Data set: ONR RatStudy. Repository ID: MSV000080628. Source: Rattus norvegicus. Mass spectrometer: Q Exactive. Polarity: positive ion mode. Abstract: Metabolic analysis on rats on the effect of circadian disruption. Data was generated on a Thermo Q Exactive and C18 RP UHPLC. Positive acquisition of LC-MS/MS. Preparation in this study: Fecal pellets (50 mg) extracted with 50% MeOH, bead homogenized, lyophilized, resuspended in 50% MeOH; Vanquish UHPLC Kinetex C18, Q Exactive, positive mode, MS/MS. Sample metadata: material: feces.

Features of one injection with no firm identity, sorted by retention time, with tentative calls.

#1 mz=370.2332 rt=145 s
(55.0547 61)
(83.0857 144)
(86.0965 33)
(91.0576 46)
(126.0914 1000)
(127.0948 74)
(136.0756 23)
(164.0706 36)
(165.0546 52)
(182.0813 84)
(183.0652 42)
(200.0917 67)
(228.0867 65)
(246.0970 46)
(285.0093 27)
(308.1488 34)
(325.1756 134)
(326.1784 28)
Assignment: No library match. Tentative formulas, best first: C18H32N3O5+ (score 0.22, explains 74%). Neutral losses: C2H7N to 325.1756. Low-mass fragments fit 83.0857 C6H11+, 55.0547 C4H7+.

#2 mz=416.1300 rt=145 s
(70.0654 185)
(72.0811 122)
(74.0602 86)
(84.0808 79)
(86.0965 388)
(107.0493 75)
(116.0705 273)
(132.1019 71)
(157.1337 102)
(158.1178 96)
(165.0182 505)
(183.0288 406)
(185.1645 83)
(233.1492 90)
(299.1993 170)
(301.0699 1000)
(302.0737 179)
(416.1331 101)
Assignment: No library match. Tentative formulas, best first: C16H22N3O10+ (score 0.43, explains 95%). Low-mass fragments fit 116.0705 C5H10NO2+, 86.0965 C5H12N+, 84.0808 C5H10N+, 74.0602 C3H8NO+, 72.0811 C4H10N+, 70.0654 C4H8N+. Possible markers: 86.0965 (leucine or isoleucine immonium), 70.0654 (proline immonium).

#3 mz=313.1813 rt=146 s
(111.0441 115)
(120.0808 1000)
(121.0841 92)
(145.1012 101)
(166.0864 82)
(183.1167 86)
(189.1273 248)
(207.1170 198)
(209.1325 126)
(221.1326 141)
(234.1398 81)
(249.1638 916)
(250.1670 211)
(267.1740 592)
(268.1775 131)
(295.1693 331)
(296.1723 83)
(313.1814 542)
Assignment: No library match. No formula scored well. Low-mass fragments fit 145.1012 C11H13+.

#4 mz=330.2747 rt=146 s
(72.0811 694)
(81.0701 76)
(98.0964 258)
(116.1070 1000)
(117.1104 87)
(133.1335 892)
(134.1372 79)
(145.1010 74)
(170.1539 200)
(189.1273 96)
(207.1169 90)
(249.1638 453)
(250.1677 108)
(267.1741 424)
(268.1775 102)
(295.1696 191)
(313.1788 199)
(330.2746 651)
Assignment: Ion C17H36N3O3+, likely [M+H]+ of C17H35N3O3; structure open. Confidence 0.76.
Assigned peaks: 72.0811 = C4H10N+; 81.0701 = C6H9+; 98.0964 = C6H12N+; 116.1070 = C6H14NO+; 133.1335 = C6H17N2O+; 145.1010 = C11H13+; 170.1539 = C10H20NO+; 330.2746 = C17H36N3O3+ precursor

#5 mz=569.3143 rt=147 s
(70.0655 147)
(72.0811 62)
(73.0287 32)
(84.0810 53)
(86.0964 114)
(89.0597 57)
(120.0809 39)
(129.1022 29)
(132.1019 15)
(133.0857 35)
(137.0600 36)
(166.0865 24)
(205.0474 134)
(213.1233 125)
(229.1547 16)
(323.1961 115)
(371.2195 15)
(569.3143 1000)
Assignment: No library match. No formula scored well. Low-mass fragments fit 120.0809 C8H10N+, 89.0597 C4H9O2+, 86.0964 C5H12N+, 84.0810 C5H10N+, 73.0287 C3H5O2+, 72.0811 C4H10N+, 70.0655 C4H8N+. Possible markers: 120.0809 (phenylalanine immonium), 89.0597 (polyethylene glycol unit), 86.0964 (leucine or isoleucine immonium).

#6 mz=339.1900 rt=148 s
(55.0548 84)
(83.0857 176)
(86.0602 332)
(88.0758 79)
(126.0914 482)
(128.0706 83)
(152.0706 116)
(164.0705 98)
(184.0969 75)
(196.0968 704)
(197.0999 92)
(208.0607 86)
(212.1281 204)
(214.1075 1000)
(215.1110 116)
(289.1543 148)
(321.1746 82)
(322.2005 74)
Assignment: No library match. Tentative formulas, best first: C17H27N2O5+ (score 0.10, explains 82%). Low-mass fragments fit 88.0758 C4H10NO+, 86.0602 C4H8NO+, 83.0857 C6H11+, 55.0548 C4H7+.

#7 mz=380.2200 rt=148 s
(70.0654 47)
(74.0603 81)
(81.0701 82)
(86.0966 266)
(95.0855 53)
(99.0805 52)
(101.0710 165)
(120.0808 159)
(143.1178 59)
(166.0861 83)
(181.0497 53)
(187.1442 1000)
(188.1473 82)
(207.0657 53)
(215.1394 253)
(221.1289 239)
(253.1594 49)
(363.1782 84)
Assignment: [M+H]+ of C19H29N3O5; a weak lead is Thr-Ile-Phe, CCC(C)C(NC(=O)C(N)C(C)O)C(=O)NC(Cc1ccccc1)C(=O)O or something close to it. Likely class: Polypeptides. Confidence 0.52.
Assigned peaks: 70.0654 = C4H8N+; 74.0603 = C3H8NO+; 81.0701 = C6H9+; 86.0966 = C5H12N+; 95.0855 = C7H11+; 99.0805 = C6H11O+; 101.0710 = C4H9N2O+; 120.0808 = C8H10N+; 143.1178 = C7H15N2O+; 166.0861 = C9H12NO2+; 181.0497 = C9H9O4+; 187.1442 = C9H19N2O2+; 207.0657 = C11H11O4+; 215.1394 = C10H19N2O3+; 221.1289 = C12H17N2O2+; 253.1594 = C18H21O+
Structure candidates for C19H29N3O5 [M+H]+, most likely first: Thr-Ile-Phe, CCC(C)C(NC(=O)C(N)C(C)O)C(=O)NC(Cc1ccccc1)C(=O)O (44%); Thr-Leu-Phe, CC(C)CC(NC(=O)C(N)C(C)O)C(=O)NC(Cc1ccccc1)C(=O)O (7%); none of these (49%)

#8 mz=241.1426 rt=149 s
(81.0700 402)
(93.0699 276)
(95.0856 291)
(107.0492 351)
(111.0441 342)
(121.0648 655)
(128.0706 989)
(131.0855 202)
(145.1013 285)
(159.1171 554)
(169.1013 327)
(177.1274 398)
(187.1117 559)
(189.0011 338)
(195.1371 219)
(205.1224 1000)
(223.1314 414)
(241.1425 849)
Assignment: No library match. No formula scored well. Neutral losses: H2O to 223.1314, 2 H2O to 205.1224, 3 H2O to 187.1117, CH2O2 + H2O to 177.1274. Low-mass fragments fit 95.0856 C7H11+, 93.0699 C7H9+, 81.0700 C6H9+.

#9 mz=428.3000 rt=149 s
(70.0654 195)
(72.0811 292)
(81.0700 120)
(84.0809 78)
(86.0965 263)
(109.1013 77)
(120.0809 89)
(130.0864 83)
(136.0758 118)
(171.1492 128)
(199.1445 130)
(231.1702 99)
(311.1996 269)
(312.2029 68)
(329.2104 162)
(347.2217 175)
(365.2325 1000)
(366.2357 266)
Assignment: Ion formula probably C23H42NO6+. Confidence 0.64.
Assigned peaks: 81.0700 = C6H9+; 109.1013 = C8H13+; 311.1996 = C21H27O2+; 329.2104 = C21H29O3+ (C2H13NO3 lost); 347.2217 = C21H31O4+ (C2H11NO2 lost); 365.2325 = C21H33O5+ (C2H9NO lost)

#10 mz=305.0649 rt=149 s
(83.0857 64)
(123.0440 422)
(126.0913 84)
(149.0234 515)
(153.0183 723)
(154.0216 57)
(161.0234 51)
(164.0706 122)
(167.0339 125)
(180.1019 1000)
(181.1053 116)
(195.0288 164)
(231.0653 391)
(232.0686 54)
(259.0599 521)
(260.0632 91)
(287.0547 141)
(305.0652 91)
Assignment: [M+H]+ of C15H12O7; best candidate, uncertain: Taxifolin, O=C1c2c(O)cc(O)cc2OC(c2ccc(O)c(O)c2)C1O. Confidence 0.55.
Assigned peaks: 123.0440 = C7H7O2+; 149.0234 = C8H5O3+; 153.0183 = C7H5O4+; 161.0234 = C9H5O3+; 167.0339 = C8H7O4+; 195.0288 = C9H7O5+; 231.0653 = C13H11O4+ (C2H2O3 lost); 259.0599 = C14H11O5+ (CH2O2 lost); 287.0547 = C15H11O6+ (H2O lost); 305.0652 = C15H13O7+ precursor
Structure candidates for C15H12O7 [M+H]+, most likely first: Taxifolin, O=C1c2c(O)cc(O)cc2OC(c2ccc(O)c(O)c2)C1O (55%); O=C1c2c(O)cc(O)cc2OC(c2cc(O)cc(O)c2)C1O (5%); none of these (40%)

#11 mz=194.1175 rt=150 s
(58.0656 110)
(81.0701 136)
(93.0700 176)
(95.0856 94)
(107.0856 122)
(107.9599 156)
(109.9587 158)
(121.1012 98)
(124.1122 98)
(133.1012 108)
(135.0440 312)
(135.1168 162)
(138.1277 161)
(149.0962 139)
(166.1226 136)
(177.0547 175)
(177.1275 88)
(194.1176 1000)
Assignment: Ion formula probably C11H16NO2+. Confidence 0.59.
Assigned peaks: 58.0656 = C3H8N+; 81.0701 = C6H9+; 93.0700 = C7H9+; 95.0856 = C7H11+ (C4H5NO2 lost); 107.0856 = C8H11+ (C3H5NO2 lost); 124.1122 = C8H14N+ (C3H2O2 lost); 135.0440 = C8H7O2+ (C3H9N lost); 135.1168 = C10H15+ (CHNO2 lost); 138.1277 = C9H16N+ (C2O2 lost); 149.0962 = C10H13O+ (CH3NO lost); 166.1226 = C10H16NO+ (CO lost); 194.1176 = C11H16NO2+ precursor

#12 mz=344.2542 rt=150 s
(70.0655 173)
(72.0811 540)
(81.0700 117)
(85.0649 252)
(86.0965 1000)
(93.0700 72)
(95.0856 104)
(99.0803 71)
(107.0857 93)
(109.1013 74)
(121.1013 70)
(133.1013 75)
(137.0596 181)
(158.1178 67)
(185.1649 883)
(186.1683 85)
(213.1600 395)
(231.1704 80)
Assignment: [M+H]+ of C17H33N3O4; a weak lead is Val-Leu-Ile, CCC(C)C(NC(=O)C(CC(C)C)NC(=O)C(N)C(C)C)C(=O)O or something close to it. Confidence 0.51.
Assigned peaks: 70.0655 = C4H8N+; 72.0811 = C4H10N+; 81.0700 = C6H9+; 85.0649 = C5H9O+; 86.0965 = C5H12N+; 93.0700 = C7H9+; 95.0856 = C7H11+; 99.0803 = C6H11O+; 107.0857 = C8H11+; 109.1013 = C8H13+; 137.0596 = C8H9O2+; 158.1178 = C8H16NO2+; 185.1649 = C10H21N2O+; 213.1600 = C11H21N2O2+; 231.1704 = C11H23N2O3+
Structure candidates for C17H33N3O4 [M+H]+, most likely first: Val-Ile-Ile, CCC(C)C(NC(=O)C(NC(=O)C(N)C(C)C)C(C)CC)C(=O)O (6%); Val-Ile-Leu, CCC(C)C(NC(=O)C(N)C(C)C)C(=O)NC(CC(C)C)C(=O)O (4%); Val-Leu-Ile, CCC(C)C(NC(=O)C(CC(C)C)NC(=O)C(N)C(C)C)C(=O)O (3%); none of these (87%)

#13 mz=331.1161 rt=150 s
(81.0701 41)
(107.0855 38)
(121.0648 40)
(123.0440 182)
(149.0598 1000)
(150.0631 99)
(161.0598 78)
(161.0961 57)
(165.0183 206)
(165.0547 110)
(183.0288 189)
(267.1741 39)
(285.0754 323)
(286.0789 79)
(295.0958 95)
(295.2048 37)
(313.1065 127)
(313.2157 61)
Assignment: Ion formula probably C18H19O6+. Confidence 0.69.
Assigned peaks: 81.0701 = C6H9+; 123.0440 = C7H7O2+; 149.0598 = C9H9O2+; 161.0598 = C10H9O2+; 161.0961 = C11H13O+; 165.0183 = C8H5O4+; 165.0547 = C9H9O3+; 183.0288 = C8H7O5+; 285.0754 = C16H13O5+ (C2H6O lost); 295.0958 = C18H15O4+ (2 H2O lost); 313.1065 = C18H17O5+ (H2O lost)

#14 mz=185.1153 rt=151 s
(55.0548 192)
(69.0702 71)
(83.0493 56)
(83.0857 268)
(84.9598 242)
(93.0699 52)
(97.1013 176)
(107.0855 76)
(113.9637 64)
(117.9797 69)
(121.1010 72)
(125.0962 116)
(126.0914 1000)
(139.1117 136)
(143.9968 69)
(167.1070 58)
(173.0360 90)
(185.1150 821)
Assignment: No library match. No formula scored well. Low-mass fragments fit 107.0855 C8H11+, 93.0699 C7H9+.

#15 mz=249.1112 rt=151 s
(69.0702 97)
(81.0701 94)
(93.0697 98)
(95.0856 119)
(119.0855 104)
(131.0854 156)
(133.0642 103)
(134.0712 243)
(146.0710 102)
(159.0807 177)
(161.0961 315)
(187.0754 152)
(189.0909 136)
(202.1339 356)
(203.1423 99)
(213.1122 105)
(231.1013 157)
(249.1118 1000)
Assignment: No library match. No formula scored well. Neutral losses: H2O to 231.1013, C2H4O2 to 189.0909. Low-mass fragments fit 131.0854 C10H11+, 119.0855 C9H11+, 95.0856 C7H11+, 93.0697 C7H9+, 81.0701 C6H9+, 69.0702 C5H9+.

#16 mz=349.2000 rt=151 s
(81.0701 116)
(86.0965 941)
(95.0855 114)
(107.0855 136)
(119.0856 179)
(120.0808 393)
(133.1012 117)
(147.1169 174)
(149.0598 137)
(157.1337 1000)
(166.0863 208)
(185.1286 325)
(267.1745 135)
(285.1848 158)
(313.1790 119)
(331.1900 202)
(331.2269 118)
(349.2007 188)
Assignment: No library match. No formula scored well. Neutral losses: H2O to 331.1900, 2 H2O to 313.1790, CH2O2 + H2O to 285.1848. Low-mass fragments fit 147.1169 C11H15+, 120.0808 C8H10N+, 119.0856 C9H11+, 107.0855 C8H11+, 95.0855 C7H11+, 86.0965 C5H12N+, 81.0701 C6H9+. Possible markers: 120.0808 (phenylalanine immonium), 86.0965 (leucine or isoleucine immonium).

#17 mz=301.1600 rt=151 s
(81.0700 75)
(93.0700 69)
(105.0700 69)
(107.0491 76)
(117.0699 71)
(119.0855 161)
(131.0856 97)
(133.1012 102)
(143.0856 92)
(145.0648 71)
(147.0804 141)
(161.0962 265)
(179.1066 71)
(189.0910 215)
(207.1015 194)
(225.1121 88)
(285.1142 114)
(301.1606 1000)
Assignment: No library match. No formula scored well. Low-mass fragments fit 143.0856 C11H11+, 131.0856 C10H11+, 119.0855 C9H11+, 117.0699 C9H9+, 105.0700 C8H9+, 93.0700 C7H9+, 81.0700 C6H9+.

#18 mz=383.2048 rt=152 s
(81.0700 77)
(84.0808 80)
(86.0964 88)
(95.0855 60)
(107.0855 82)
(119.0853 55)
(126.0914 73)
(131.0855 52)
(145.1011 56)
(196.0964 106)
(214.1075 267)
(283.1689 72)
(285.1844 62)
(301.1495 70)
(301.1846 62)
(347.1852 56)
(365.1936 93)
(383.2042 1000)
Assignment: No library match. Tentative formulas, best first: C14H32N4O6P+ (score 0.25, explains 95%). Neutral losses: H2O to 365.1936, 2 H2O to 347.1852. Low-mass fragments fit 145.1011 C11H13+, 131.0855 C10H11+, 119.0853 C9H11+, 107.0855 C8H11+, 95.0855 C7H11+, 86.0964 C5H12N+, 84.0808 C5H10N+, 81.0700 C6H9+. Possible markers: 86.0964 (leucine or isoleucine immonium), 84.0808 (lysine or pipecolate immonium).

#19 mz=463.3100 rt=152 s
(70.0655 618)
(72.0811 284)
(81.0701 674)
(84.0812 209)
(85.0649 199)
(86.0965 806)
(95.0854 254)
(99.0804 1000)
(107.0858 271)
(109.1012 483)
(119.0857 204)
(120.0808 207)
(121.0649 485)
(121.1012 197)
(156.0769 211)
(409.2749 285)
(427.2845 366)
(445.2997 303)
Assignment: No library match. Tentative formulas, best first: C25H43N4O2S+ (score 0.09, explains 95%). Neutral losses: H2O to 445.2997. Low-mass fragments fit 120.0808 C8H10N+, 119.0857 C9H11+, 109.1012 C8H13+, 107.0858 C8H11+, 95.0854 C7H11+, 86.0965 C5H12N+, 84.0812 C5H10N+, 81.0701 C6H9+, 72.0811 C4H10N+, 70.0655 C4H8N+. Possible markers: 120.0808 (phenylalanine immonium), 86.0965 (leucine or isoleucine immonium), 84.0812 (lysine or pipecolate immonium).

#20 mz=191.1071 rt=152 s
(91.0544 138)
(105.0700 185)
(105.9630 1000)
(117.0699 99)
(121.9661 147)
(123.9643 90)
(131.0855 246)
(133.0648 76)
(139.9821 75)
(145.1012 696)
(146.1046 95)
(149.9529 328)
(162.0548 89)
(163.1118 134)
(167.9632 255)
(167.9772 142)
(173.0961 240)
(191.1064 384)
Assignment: Ion C12H15O2+, likely [M+H]+ of C12H14O2; structure open.

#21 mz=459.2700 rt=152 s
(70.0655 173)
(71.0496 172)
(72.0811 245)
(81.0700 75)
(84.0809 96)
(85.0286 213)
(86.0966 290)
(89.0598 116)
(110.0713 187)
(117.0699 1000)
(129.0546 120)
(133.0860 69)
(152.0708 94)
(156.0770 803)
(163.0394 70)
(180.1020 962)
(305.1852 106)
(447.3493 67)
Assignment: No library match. No formula scored well. Low-mass fragments fit 117.0699 C9H9+, 89.0598 C4H9O2+, 86.0966 C5H12N+, 85.0286 C4H5O2+, 84.0809 C5H10N+, 81.0700 C6H9+, 72.0811 C4H10N+, 71.0496 C4H7O+, 70.0655 C4H8N+. Possible markers: 86.0966 (leucine or isoleucine immonium), 70.0655 (proline immonium).

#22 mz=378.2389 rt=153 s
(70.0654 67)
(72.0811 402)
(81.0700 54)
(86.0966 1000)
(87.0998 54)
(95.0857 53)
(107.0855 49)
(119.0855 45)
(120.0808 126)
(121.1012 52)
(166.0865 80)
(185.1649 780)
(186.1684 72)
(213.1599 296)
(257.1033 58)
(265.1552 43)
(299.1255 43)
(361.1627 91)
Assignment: [M+H]+ of C20H31N3O4; a weak lead is Val-Ile-Phe, CCC(C)C(NC(=O)C(N)C(C)C)C(=O)NC(Cc1ccccc1)C(=O)O or something close to it. A better scan would help confirm this. Confidence 0.52.
Assigned peaks: 70.0654 = C4H8N+; 72.0811 = C4H10N+; 81.0700 = C6H9+; 86.0966 = C5H12N+; 95.0857 = C7H11+; 107.0855 = C8H11+; 119.0855 = C9H11+; 120.0808 = C8H10N+; 166.0865 = C9H12NO2+; 185.1649 = C10H21N2O+; 213.1599 = C11H21N2O2+; 265.1552 = C14H21N2O3+
Structure candidates for C20H31N3O4 [M+H]+, most likely first: Val-Leu-Phe, CC(C)CC(NC(=O)C(N)C(C)C)C(=O)NC(Cc1ccccc1)C(=O)O (17%); Val-Ile-Phe, CCC(C)C(NC(=O)C(N)C(C)C)C(=O)NC(Cc1ccccc1)C(=O)O (7%); none of these (76%)

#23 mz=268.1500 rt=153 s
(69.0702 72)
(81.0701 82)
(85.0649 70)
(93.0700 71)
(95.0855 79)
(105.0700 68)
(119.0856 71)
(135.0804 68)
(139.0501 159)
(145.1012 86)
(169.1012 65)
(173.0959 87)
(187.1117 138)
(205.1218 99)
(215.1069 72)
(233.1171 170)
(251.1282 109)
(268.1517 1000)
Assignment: Ion C12H23NNaO4+, likely [M+Na]+ of C12H23NO4; structure open. Another ion of the same compound would help confirm this. Confidence 0.83.
Assigned peaks: 69.0702 = C5H9+; 81.0701 = C6H9+; 85.0649 = C5H9O+; 93.0700 = C7H9+; 95.0855 = C7H11+; 105.0700 = C8H9+; 119.0856 = C9H11+; 135.0804 = C9H11O+; 145.1012 = C11H13+; 173.0959 = C12H13O+ (H10NNaO3 lost); 268.1517 = C12H23NNaO4+ precursor

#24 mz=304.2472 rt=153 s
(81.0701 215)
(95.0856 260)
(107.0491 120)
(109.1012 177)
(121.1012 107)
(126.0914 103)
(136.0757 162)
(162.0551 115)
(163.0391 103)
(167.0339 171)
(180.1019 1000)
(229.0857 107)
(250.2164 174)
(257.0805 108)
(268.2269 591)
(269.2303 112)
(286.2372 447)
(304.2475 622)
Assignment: Ion C16H34NO4+, likely [M+H]+ of C16H33NO4; structure open. Confidence 0.93.
Assigned peaks: 81.0701 = C6H9+; 95.0856 = C7H11+; 107.0491 = C7H7O+; 109.1012 = C8H13+; 126.0914 = C7H12NO+; 136.0757 = C8H10NO+; 250.2164 = C16H28NO+ (3 H2O lost); 268.2269 = C16H30NO2+ (2 H2O lost); 286.2372 = C16H32NO3+ (H2O lost); 304.2475 = C16H34NO4+ precursor

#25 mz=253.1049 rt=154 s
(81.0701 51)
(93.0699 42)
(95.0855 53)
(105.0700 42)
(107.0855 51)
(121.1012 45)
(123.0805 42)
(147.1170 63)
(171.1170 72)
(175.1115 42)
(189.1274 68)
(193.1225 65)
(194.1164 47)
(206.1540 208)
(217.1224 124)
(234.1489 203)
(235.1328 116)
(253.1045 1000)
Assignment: Ion formula probably C11H18NaO5+. A better scan would help confirm this.
